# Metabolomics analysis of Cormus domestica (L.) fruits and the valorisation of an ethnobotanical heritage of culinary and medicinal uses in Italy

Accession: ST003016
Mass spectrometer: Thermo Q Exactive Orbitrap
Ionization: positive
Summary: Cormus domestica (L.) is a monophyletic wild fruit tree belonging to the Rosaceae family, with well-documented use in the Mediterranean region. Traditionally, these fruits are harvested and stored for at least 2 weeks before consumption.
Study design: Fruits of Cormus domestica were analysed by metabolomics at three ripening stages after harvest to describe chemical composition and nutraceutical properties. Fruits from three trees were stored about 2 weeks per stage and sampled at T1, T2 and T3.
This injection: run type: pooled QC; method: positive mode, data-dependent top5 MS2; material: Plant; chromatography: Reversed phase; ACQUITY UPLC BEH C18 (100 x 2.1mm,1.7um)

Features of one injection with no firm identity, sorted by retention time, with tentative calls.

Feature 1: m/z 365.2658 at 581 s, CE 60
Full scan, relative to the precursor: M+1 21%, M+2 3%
[291.2300, 100] "C17H32NaO2+ (loss of C3H6O2)"
[263.1982, 38] "C15H28NaO2+"
[123.0417, 21] "C5H8NaO2+"
[365.2681, 17] "C20H38NaO4+ (precursor)"
[69.0699, 14] "C5H9+"
[305.2470, 13] "C20H33O2+ (loss of H5NaO2)"
[95.0856, 12] "C7H11+"
[126.0527, 12]
[347.2572, 11]
[90.9766, 11]
[307.2705, 11]
[67.0542, 8] "C5H7+"
[74.0967, 8]
[109.1017, 7] "C8H13+"
[91.0545, 7] "C7H7+"
[93.0701, 7] "C7H9+"
[307.1096, 7]
[190.9665, 6]
[119.0865, 6] "C9H11+"
[79.0543, 6] "C6H7+"
[55.0544, 5] "C4H7+"
Assignment: Tentative composition C20H38NaO4+. Confidence 0.61.

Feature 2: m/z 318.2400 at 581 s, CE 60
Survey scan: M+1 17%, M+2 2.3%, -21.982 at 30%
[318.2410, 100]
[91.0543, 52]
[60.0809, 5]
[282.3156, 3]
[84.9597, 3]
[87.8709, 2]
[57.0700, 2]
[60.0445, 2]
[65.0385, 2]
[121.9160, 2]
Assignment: Formula candidates: C18H33NNaO2+ 0.25. Low-mass fragments fit 91.0543 C7H7+, 60.0809 C3H10N+.

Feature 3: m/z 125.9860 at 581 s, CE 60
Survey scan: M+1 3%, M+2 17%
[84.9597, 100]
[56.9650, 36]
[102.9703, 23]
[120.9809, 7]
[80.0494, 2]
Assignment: Likely calcium adduct ion: CaC3H4NO2+. Confidence 0.65.
